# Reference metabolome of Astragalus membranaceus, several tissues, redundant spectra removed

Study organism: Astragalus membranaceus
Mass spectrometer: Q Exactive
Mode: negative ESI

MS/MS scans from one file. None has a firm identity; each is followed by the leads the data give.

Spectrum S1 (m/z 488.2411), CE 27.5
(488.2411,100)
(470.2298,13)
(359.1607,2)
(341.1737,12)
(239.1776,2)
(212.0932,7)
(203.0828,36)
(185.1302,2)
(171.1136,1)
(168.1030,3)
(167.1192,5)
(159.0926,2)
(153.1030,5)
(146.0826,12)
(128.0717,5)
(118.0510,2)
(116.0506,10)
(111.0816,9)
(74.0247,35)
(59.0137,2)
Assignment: By mass alone: 167.1192 C9H15N2O-, 146.0826 C6H12NO3-, 128.0717 C6H10NO2-, 118.0510 C4H8NO3-, 116.0506 C8H6N-, 111.0816 C7H11O-, 74.0247 C2H4NO2-, 59.0137 C2H3O2-. Formula candidates: C25H34N3O7-, score 0.25.

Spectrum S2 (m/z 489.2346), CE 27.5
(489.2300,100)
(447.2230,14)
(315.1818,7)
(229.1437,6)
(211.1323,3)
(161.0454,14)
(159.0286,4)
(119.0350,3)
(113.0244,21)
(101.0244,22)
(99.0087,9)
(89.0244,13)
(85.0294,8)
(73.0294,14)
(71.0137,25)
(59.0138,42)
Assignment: By mass alone: 119.0350 C4H7O4-, 113.0244 C5H5O3-, 101.0244 C4H5O3-, 99.0087 C4H3O3-, 89.0244 C3H5O3-, 85.0294 C4H5O2-, 73.0294 C3H5O2-, 71.0137 C3H3O2-, 59.0138 C2H3O2-.

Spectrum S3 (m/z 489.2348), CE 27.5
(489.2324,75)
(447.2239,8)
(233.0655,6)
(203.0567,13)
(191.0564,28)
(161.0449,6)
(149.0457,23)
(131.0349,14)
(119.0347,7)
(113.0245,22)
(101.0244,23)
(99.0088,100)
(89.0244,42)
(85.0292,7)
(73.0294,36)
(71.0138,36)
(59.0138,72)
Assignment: Formula candidates: C23H37O11-, score 0.86. If C23H37O11-: fragments: 447.2239 C21H35O10-, 203.0567 C8H11O6-, 191.0564 C7H11O6-, 161.0449 C6H9O5-, 149.0457 C5H9O5-, 131.0349 C5H7O4-, 119.0347 C4H7O4-, 113.0245 C5H5O3-, 101.0244 C4H5O3-, 99.0088 C4H3O3-, 89.0244 C3H5O3-, 85.0292 C4H5O2-, 73.0294 C3H5O2-, 71.0138 C3H3O2-, 59.0138 C2H3O2-.

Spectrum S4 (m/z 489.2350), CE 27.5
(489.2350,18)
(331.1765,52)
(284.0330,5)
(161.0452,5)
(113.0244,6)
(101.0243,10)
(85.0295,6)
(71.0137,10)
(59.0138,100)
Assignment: Formula candidates: C23H37O11-, score 0.76; C24H33N4O7-, score 0.15. If C23H37O11-: fragments: 331.1765 C16H27O7-, 161.0452 C6H9O5-, 113.0244 C5H5O3-, 101.0243 C4H5O3-, 85.0295 C4H5O2-, 71.0137 C3H3O2-, 59.0138 C2H3O2-.

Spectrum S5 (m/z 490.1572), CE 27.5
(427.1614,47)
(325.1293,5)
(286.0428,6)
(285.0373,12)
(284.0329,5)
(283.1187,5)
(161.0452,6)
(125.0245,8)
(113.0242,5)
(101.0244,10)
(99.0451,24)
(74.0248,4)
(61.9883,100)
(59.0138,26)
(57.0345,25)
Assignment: By mass alone: 125.0245 C6H5O3-, 101.0244 C4H5O3-, 99.0451 C5H7O2-, 59.0138 C2H3O2-, 57.0345 C3H5O-.

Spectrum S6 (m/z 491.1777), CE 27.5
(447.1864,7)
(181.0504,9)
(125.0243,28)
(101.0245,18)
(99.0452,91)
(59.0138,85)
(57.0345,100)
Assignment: Likely formula C21H32O13 ([M-H]-, ion C21H31O13-).
Peak assignments: m/z 57.0345 C3H5O-; m/z 59.0138 C2H3O2-; m/z 99.0452 C5H7O2-; m/z 101.0245 C4H5O3-; m/z 125.0243 C6H5O3-; m/z 181.0504 C9H9O4-; m/z 447.1864 C20H31O11- (CO2 lost)

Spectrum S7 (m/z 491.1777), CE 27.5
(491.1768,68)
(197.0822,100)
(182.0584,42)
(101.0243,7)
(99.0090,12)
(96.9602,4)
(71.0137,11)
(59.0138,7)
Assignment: Likely formula C21H32O13 ([M-H]-, ion C21H31O13-).
Peak assignments: m/z 59.0138 C2H3O2-; m/z 71.0137 C3H3O2-; m/z 99.0090 C4H3O3-; m/z 101.0243 C4H5O3-; m/z 182.0584 C9H10O4-•; m/z 197.0822 C10H13O4-; m/z 491.1768 C21H31O13- (precursor)

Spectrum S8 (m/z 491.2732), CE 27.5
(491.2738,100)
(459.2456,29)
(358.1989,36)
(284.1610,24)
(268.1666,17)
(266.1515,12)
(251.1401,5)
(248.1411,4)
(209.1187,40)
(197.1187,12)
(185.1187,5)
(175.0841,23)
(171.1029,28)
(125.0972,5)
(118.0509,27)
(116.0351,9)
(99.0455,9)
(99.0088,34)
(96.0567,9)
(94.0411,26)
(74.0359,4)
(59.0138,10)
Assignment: By mass alone: 171.1029 C9H15O3-, 125.0972 C8H13O-, 118.0509 C4H8NO3-, 116.0351 C4H6NO3-, 99.0455 C5H7O2-, 99.0088 C4H3O3-, 96.0567 C4H6N3-, 94.0411 C4H4N3-, 59.0138 C2H3O2-.

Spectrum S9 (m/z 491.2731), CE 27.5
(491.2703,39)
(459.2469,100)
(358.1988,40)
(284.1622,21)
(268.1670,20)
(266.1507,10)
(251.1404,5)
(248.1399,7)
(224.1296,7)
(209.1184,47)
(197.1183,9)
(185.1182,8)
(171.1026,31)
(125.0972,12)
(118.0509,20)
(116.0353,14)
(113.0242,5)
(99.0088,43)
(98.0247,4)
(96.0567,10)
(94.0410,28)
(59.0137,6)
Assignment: Neutral losses: CH4O to 459.2469. By mass alone: 171.1026 C9H15O3-, 125.0972 C8H13O-, 118.0509 C4H8NO3-, 116.0353 C4H6NO3-, 99.0088 C4H3O3-, 96.0567 C4H6N3-, 94.0410 C4H4N3-, 59.0137 C2H3O2-.

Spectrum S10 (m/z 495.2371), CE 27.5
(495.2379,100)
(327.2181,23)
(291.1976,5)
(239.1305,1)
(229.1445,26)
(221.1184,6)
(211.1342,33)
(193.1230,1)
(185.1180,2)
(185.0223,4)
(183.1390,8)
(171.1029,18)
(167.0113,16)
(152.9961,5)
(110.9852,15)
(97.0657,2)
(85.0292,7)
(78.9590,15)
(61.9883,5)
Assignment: By mass alone: 171.1029 C9H15O3-, 97.0657 C6H9O-, 85.0292 C4H5O2-. Formula candidates: C23H36N4O6P-, score 0.13.

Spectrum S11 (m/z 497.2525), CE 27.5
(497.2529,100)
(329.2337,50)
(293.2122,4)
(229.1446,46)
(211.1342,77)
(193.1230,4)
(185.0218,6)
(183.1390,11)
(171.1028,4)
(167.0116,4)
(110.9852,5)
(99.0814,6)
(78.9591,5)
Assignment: Formula candidates: C22H42O10P-, score 0.71. If right, neutral C22H43O10P, [M-H]-. If C22H42O10P-: fragments: 329.2337 C18H33O5-, 293.2122 C18H29O3-, 229.1446 C12H21O4-, 211.1342 C12H19O3-, 193.1230 C12H17O2-, 185.0218 C4H10O6P-, 183.1390 C11H19O2-, 171.1028 C9H15O3-, 167.0116 C4H8O5P-, 110.9852 CH4O4P-, 99.0814 C6H11O-, 78.9591 O3P-.

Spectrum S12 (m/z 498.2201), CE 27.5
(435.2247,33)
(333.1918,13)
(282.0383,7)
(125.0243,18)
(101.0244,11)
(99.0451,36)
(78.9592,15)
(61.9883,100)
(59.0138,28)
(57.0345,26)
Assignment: By mass alone: 125.0243 C6H5O3-, 101.0244 C4H5O3-, 99.0451 C5H7O2-, 59.0138 C2H3O2-, 57.0345 C3H5O-.

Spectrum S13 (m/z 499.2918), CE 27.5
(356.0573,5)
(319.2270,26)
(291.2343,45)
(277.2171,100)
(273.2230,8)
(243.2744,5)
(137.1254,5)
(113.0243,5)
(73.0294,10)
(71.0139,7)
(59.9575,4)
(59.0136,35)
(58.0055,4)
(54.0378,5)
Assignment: Best ion formula, uncertain: C26H43O9-.
Peak assignments: m/z 59.0136 C2H3O2-; m/z 71.0139 C3H3O2-; m/z 73.0294 C3H5O2-; m/z 113.0243 C5H5O3-; m/z 273.2230 C19H29O-; m/z 277.2171 C18H29O2-; m/z 291.2343 C19H31O2-

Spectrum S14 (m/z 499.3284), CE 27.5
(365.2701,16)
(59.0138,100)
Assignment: By mass alone: 59.0138 C2H3O2-. Formula candidates: C28H43N4O4-, score 0.20.

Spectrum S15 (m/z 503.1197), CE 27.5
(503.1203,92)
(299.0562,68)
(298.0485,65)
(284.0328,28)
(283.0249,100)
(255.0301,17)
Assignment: Tentatively Rhamnocitrin 3-(6''-acetylglucoside), COc1cc(O)c2c(=O)c(OC3OC(COC(C)=O)C(O)C(O)C3O)c(-c3ccc(O)cc3)oc2c1 or a related isomer (C24H24O12, [M-H]-). Class: Flavonoids.
Chance of each structure for C24H24O12 [M-H]-: Rhamnocitrin 3-(6''-acetylglucoside), COc1cc(O)c2c(=O)c(OC3OC(COC(C)=O)C(O)C(O)C3O)c(-c3ccc(O)cc3)oc2c1, p=0.05; COc1ccc(-c2oc3cc(O)cc(O)c3c(=O)c2OC2OC(COC(C)=O)C(O)C(O)C2O)cc1 (in silico), p=0.05; COc1ccc(-c2oc3cc(OC4OC(COC(C)=O)C(O)C(O)C4O)cc(O)c3c(=O)c2O)cc1, p=0.04; other, p=0.86
Peak assignments: m/z 284.0328 C15H8O6-•; m/z 298.0485 C16H10O6-•; m/z 299.0562 C16H11O6-; m/z 503.1203 C24H23O12- (precursor)

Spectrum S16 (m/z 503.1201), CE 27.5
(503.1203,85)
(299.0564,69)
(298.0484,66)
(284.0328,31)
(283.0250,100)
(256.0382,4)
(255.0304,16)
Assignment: Tentatively Rhamnocitrin 3-(6''-acetylglucoside), COc1cc(O)c2c(=O)c(OC3OC(COC(C)=O)C(O)C(O)C3O)c(-c3ccc(O)cc3)oc2c1 or a related isomer (C24H24O12, [M-H]-). Class: Flavonoids.
Chance of each structure for C24H24O12 [M-H]-: Rhamnocitrin 3-(6''-acetylglucoside), COc1cc(O)c2c(=O)c(OC3OC(COC(C)=O)C(O)C(O)C3O)c(-c3ccc(O)cc3)oc2c1, p=0.05; COc1ccc(-c2oc3cc(O)cc(O)c3c(=O)c2OC2OC(COC(C)=O)C(O)C(O)C2O)cc1 (in silico), p=0.05; COc1ccc(-c2oc3cc(OC4OC(COC(C)=O)C(O)C(O)C4O)cc(O)c3c(=O)c2O)cc1, p=0.04; other, p=0.86
Peak assignments: m/z 284.0328 C15H8O6-•; m/z 298.0484 C16H10O6-•; m/z 299.0564 C16H11O6-; m/z 503.1203 C24H23O12- (precursor)

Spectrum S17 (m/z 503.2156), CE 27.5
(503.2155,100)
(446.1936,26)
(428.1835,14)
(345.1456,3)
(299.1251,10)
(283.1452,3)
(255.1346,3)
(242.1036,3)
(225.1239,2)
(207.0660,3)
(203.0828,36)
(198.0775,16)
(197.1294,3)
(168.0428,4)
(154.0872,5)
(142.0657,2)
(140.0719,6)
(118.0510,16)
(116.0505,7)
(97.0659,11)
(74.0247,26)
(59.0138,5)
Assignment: Neutral losses: C2H5NO2 to 428.1835. By mass alone: 154.0872 C8H12NO2-, 140.0719 C7H10NO2-, 118.0510 C4H8NO3-, 116.0505 C8H6N-, 97.0659 C6H9O-, 74.0247 C2H4NO2-, 59.0138 C2H3O2-.

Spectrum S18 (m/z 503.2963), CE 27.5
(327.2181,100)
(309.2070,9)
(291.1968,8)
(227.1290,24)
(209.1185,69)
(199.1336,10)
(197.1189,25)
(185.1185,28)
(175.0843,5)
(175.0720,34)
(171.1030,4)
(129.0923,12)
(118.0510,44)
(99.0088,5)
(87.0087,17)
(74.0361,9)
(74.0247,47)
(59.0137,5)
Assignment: By mass alone: 129.0923 C7H13O2-, 118.0510 C4H8NO3-, 99.0088 C4H3O3-, 87.0087 C3H3O3-, 74.0247 C2H4NO2-.

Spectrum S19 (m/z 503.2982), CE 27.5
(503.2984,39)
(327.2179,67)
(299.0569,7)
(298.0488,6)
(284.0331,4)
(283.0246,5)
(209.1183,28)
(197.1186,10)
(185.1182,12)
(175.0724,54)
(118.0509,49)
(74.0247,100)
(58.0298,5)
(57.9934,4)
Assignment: By mass alone: 118.0509 C4H8NO3-, 74.0247 C2H4NO2-. Formula candidates: C24H43N2O9-, score 0.19.

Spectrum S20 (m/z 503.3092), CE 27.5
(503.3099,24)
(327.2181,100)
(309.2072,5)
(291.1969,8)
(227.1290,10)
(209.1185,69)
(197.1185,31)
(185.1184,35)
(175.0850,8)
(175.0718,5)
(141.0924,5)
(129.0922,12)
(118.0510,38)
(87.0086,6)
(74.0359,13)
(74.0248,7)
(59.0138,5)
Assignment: By mass alone: 141.0924 C8H13O2-, 129.0922 C7H13O2-, 118.0510 C4H8NO3-, 87.0086 C3H3O3-, 74.0248 C2H4NO2-, 59.0138 C2H3O2-.

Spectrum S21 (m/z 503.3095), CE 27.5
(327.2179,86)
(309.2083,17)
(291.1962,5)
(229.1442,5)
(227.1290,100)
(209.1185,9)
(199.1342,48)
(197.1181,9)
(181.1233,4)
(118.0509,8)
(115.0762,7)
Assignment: By mass alone: 118.0509 C4H8NO3-. Formula candidates: C21H48N2O9P-, score 0.10.

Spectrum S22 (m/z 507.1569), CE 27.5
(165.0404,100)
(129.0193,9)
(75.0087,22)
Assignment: By mass alone: 75.0087 C2H3O3-. Formula candidates: C28H28O7P-, score 0.21; C30H23N2O6-, score 0.08.
